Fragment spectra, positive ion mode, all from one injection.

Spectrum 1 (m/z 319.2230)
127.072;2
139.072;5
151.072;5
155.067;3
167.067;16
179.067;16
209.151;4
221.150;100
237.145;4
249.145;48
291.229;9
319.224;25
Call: Tentative formulas, best first: C15H31N2O5+ 0.15. It comes off at 13.5 min.

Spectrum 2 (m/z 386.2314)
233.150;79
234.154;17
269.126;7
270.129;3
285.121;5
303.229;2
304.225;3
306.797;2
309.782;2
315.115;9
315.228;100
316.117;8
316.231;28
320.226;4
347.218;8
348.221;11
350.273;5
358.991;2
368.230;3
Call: Best ion formula, uncertain: C23H32NO4+. A better scan would help confirm this. It comes off at 14.2 min.

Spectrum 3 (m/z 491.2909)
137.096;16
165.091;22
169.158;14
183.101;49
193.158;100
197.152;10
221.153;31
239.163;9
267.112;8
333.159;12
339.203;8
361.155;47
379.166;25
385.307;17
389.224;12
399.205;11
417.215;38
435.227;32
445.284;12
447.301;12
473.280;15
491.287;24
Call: Tentative formulas, best first: C27H43N2O4S+ 0.66; C28H44O5P+ 0.16. If right, neutral C27H42N2O4S, [M+H]+. Assuming C27H43N2O4S+: peaks explained: 473.280 C27H41N2O3S+, 447.301 C26H43N2O2S+, 445.284 C26H41N2O2S+, 435.227 C23H35N2O4S+, 417.215 C23H33N2O3S+, 389.224 C22H33N2O2S+, 379.166 C19H27N2O4S+, 361.155 C19H25N2O3S+, 339.203 C21H27N2O2+, 333.159 C18H25N2O2S+, 267.112 C16H15N2O2+, 239.163 C14H23O3+, 221.153 C14H21O2+, 197.152 C12H21O2+, 193.158 C13H21O+, 183.101 C10H15O3+, 169.158 C11H21O+, 165.091 C10H13O2+, 137.096 C9H13O+. Mass differences fit H2O to 473.280, CO2 to 447.301, CH2O2 to 445.284, C4H8 to 435.227. It comes off at 19.2 min.

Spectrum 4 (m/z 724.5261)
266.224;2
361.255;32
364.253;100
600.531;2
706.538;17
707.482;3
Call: The ion is C41H75NO7P+. Class: Glycerophospholipids. A better scan would help confirm this. Estimated probability 0.98. It comes off at 13.7 min.

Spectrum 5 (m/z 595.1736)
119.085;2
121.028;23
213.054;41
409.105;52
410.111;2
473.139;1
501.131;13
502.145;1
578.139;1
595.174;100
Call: Best ion formula, uncertain: C38H27O7+. Estimated probability 0.58. It comes off at 13.5 min.
Peak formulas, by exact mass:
119.085 C9H11+
121.028 C7H5O2+
213.054 C13H9O3+
409.105 C26H17O5+
501.131 C32H21O6+
595.174 C38H27O7+ precursor

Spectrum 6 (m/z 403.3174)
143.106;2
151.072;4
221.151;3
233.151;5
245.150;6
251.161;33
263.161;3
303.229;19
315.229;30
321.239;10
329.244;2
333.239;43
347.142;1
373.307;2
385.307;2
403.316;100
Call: Tentative formulas, best first: C26H43O3+ 0.68; C21H43N2O5+ 0.28. Assuming C26H43O3+: fragment formulas: 333.239 C21H33O3+, 329.244 C22H33O2+, 321.239 C20H33O3+, 315.229 C21H31O2+, 303.229 C20H31O2+, 263.161 C16H23O3+, 251.161 C15H23O3+, 245.150 C16H21O2+, 233.151 C15H21O2+, 143.106 C8H15O2+. It comes off at 19.3 min.

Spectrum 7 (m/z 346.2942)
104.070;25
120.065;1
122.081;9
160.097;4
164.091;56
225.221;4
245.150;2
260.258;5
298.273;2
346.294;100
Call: Ion C19H40NO4+, likely [M+H]+ of C19H39NO4; structure open. Estimated probability 0.73. It comes off at 13.2 min.
Peak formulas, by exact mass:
104.070 C4H10NO2+
122.081 C4H12NO3+
160.097 C7H14NO3+
164.091 C6H14NO4+
225.221 C15H29O+
260.258 C15H34NO2+
346.294 C19H40NO4+ precursor
Possible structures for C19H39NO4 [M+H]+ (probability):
CCCCCCCCCCCCC[N+](CCO)(CCO)CC(=O)[O-] (in silico) (0.15)
none of these (0.85)

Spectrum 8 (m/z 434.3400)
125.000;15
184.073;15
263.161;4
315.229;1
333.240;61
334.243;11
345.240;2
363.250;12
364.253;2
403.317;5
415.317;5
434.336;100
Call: Tentatively oleylphosphocholine, CCCCCCCCC=CCCCCCCCCOP(=O)([O-])OCC[N+](C)(C)C or a related isomer (C23H48NO4P, [M+H]+). A better scan would help confirm this. Estimated probability 0.57. It comes off at 18.7 min.
Peak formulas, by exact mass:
125.000 C2H6O4P+
434.336 C23H49NO4P+ precursor
Possible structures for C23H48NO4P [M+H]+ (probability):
oleylphosphocholine, CCCCCCCCC=CCCCCCCCCOP(=O)([O-])OCC[N+](C)(C)C (0.14)
CCCCCCCCCCCCCCCCOP(=O)([O-])OCC[N+]1(C)CCCC1 (0.04)
[(E)-octadec-2-enyl] 2-(trimethylazaniumyl)ethyl phosphate, CCCCCCCCCCCCCCCC=CCOP(=O)([O-])OCC[N+](C)(C)C (0.03)
C=CC[N+](C)(C)CCOP(=O)([O-])OCCCCCCCCCCCCCCCC (0.03)
none of these (0.76)

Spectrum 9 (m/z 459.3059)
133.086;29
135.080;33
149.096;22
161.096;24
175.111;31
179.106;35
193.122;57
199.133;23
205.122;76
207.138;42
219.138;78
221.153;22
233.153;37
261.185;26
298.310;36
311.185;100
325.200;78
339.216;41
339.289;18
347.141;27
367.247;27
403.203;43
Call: Tentative formulas, best first: C28H43O5+ 0.18. It comes off at 19.1 min.

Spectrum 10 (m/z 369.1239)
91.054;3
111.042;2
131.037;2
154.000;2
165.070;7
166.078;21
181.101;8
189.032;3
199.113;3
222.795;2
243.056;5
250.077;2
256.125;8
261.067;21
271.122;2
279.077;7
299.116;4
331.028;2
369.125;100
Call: Ion C21H22O4P+, likely [M+H]+ of C21H21O4P; structure open. Class: Organic phosphoric acids and derivatives. Estimated probability 0.94. It comes off at 15.6 min.
Peak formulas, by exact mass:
91.054 C7H7+
165.070 C13H9+
181.101 C14H13+
199.113 C14H15O+
369.125 C21H22O4P+ precursor
Possible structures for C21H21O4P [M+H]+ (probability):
Tri-o-tolyl phosphate, Cc1ccccc1OP(=O)(Oc1ccccc1C)Oc1ccccc1C (0.21)
Tris(4-methylphenyl) phosphate, Cc1ccc(OP(=O)(Oc2ccc(C)cc2)Oc2ccc(C)cc2)cc1 (0.15)
Tri-m-Tolyl Phosphate, Cc1cccc(OP(=O)(Oc2cccc(C)c2)Oc2cccc(C)c2)c1 (0.11)
Cc1ccc(OP(=O)(Oc2cccc(C)c2)Oc2cccc(C)c2)cc1 (0.03)
none of these (0.50)

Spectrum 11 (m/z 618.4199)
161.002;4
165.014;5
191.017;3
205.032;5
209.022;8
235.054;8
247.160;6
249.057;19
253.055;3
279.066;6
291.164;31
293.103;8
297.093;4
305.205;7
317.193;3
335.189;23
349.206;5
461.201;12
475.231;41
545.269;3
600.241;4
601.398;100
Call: Best ion formula, uncertain: C32H60NO10+. A better scan would help confirm this. Estimated probability 0.90. It comes off at 17.2 min.
Peak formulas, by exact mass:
205.032 C7H9O7+
293.103 C15H17O6+
601.398 C32H57O10+

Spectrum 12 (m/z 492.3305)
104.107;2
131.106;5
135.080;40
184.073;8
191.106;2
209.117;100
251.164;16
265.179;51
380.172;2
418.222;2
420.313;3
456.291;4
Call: Tentatively CCC(C)OCC(O)COc1ccc(C(C)(C)c2ccc(OCC(O)COC(C)C)cc2)cc1 or a related isomer (C28H42O6, [M+NH4]+). Class: Benzene and substituted derivatives. Estimated probability 0.51. It comes off at 14.2 min.
Peak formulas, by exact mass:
131.106 C7H15O2+
135.080 C9H11O+
209.117 C12H17O3+
251.164 C15H23O3+
265.179 C16H25O3+
Possible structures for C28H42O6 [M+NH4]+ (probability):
CC(C)OCC(O)COc1ccc(C(C)(C)c2ccc(OCC(O)COC(C)(C)C)cc2)cc1 (0.20)
CCC(C)OCC(O)COc1ccc(C(C)(C)c2ccc(OCC(O)COC(C)C)cc2)cc1 (0.14)
none of these (0.66)

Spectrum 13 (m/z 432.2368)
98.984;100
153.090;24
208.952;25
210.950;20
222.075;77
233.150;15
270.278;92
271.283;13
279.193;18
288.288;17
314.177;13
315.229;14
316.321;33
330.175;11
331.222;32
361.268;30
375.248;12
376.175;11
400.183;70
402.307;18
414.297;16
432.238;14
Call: Best ion formula, uncertain: C24H34NO6+. A better scan would help confirm this. It comes off at 19.3 min.

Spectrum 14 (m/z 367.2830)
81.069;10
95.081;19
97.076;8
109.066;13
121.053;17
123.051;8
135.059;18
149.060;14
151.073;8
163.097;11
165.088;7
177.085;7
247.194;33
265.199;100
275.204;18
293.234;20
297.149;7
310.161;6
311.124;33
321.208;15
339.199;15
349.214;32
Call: Best ion formula, uncertain: C22H39O4+. A better scan would help confirm this. Some main peaks are unassigned, so the spectrum may be mixed. It comes off at 18.7 min.

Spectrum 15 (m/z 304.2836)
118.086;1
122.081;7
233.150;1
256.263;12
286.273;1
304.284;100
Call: Tentatively N,N-bis(2-hydroxyethyl)tridecan-1-amine oxide, CCCCCCCCCCCCC[N+]([O-])(CCO)CCO or a related isomer (C17H37NO3, [M+H]+). Class: Organonitrogen compounds. Estimated probability 0.52. It comes off at 14.9 min.
Peak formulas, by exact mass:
118.086 C5H12NO2+
122.081 C4H12NO3+
256.263 C16H34NO+
286.273 C17H36NO2+
304.284 C17H38NO3+ precursor
Possible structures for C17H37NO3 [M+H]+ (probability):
N,N-bis(2-hydroxyethyl)tridecan-1-amine oxide, CCCCCCCCCCCCC[N+]([O-])(CCO)CCO (0.39)
none of these (0.61)

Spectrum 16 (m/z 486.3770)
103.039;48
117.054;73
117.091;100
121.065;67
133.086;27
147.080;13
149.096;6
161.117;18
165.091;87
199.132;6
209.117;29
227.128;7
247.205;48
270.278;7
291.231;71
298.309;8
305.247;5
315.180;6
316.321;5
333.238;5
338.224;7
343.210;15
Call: [M+NH4]+ of C27H48O6, probably CCCCCCCCCc1ccc(OCCOCCOCCOCCOCCOCC)cc1. Estimated probability 0.73. It comes off at 18.7 min.
Peak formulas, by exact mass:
103.039 C4H7O3+
117.054 C5H9O3+
117.091 C6H13O2+ from *CCOCCOCC
121.065 C8H9O+
147.080 C10H11O+
149.096 C10H13O+
161.117 C8H17O3+ from *CCOCCOCCOCC
165.091 C10H13O2+
199.132 C11H19O3+
209.117 C12H17O3+
227.128 C12H19O4+
247.205 C17H27O+ from *CCOc1ccc(CCCCCCCCC)cc1
270.278 C17H36NO+
298.309 C19H40NO+
315.180 C16H27O6+
316.321 C19H42NO2+
343.210 C18H31O6+ from *c1ccc(OCCOCCOCCOCCOCCOCC)cc1
Possible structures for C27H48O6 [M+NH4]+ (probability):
CCCCCCCCCc1ccc(OCCOCCOCCOCCOCCOCC)cc1 (0.73)
none of these (0.27)

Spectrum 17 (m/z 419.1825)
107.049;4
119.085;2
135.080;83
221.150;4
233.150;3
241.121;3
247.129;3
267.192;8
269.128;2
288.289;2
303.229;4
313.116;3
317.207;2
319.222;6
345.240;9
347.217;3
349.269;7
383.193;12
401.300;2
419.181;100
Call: Best ion formula, uncertain: C24H28NaO5+. Estimated probability 0.69. It comes off at 14.2 min.
Peak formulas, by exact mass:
107.049 C7H7O+
135.080 C9H11O+
221.150 C12H22NaO2+
419.181 C24H28NaO5+ precursor
Possible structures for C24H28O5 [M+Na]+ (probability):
C#CCOCC(O)COc1ccc(C(C)(C)c2ccc(OCC3CO3)cc2)cc1 (0.49)
none of these (0.51)

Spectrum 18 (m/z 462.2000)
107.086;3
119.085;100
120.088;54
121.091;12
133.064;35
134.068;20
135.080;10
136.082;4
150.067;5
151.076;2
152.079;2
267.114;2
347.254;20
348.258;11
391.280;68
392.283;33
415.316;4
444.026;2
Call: Best ion formula, uncertain: C26H28N3O5+. A better scan would help confirm this. Estimated probability 0.78. It comes off at 12.9 min.
Peak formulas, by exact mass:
119.085 C9H11+
133.064 C9H9O+
135.080 C9H11O+

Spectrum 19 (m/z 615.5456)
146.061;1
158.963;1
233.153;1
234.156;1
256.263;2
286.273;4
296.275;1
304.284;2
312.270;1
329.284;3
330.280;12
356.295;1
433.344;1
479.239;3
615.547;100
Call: Tentative formulas, best first: C39H71N2O3+ 0.11. It comes off at 13.3 min.

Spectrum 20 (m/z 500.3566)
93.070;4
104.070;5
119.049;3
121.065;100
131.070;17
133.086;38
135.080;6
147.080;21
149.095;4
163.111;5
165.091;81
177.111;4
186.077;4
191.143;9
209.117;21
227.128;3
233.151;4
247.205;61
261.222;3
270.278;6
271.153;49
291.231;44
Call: Tentatively CCCCCCCCCc1ccc(OCCOCCOCCOCCOCCC(=O)OC)cc1 or a related isomer (C27H46O7, [M+NH4]+). Estimated probability 0.52. It comes off at 17.2 min.
Peak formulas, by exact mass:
93.070 C7H9+
121.065 C8H9O+
131.070 C6H11O3+
135.080 C9H11O+
147.080 C10H11O+
149.095 C10H13O+
163.111 C11H15O+
165.091 C10H13O2+
191.143 C13H19O+
209.117 C12H17O3+
247.205 C17H27O+
270.278 C17H36NO+
271.153 C14H23O5+
291.231 C19H31O2+
Possible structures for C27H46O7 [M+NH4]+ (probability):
CCCCCCCCCc1ccc(OCCOCCOCCOCCOCCC(=O)OC)cc1 (0.41)
CCCCCCCCCc1ccc(OCCOCCOCCOCCOCCCC(=O)O)cc1 (0.04)
none of these (0.55)

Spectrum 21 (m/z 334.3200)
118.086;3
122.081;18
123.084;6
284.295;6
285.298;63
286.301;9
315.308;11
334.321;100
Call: Best ion formula, uncertain: C19H42NO3+. The selected precursor is its M+2 isotope peak. It comes off at 17.3 min.

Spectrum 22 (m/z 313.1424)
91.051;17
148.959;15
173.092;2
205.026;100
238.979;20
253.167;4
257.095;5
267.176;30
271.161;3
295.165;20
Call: The ion is C19H21O4+. A better scan would help confirm this. Some main peaks are unassigned, so the spectrum may be mixed. It comes off at 13.4 min.

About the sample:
Organism or sample type: Homo sapiens
Instrument: LTQ Orbitrap Velos
Preparation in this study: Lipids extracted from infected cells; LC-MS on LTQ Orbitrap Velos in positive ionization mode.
This injection: time: 60 h post-infection; material: cells; treatment: mock infection; method: lipidomics, positive ionization, LTQ Orbitrap Velos; dose: MOI 5; strain: 2B4
Dataset: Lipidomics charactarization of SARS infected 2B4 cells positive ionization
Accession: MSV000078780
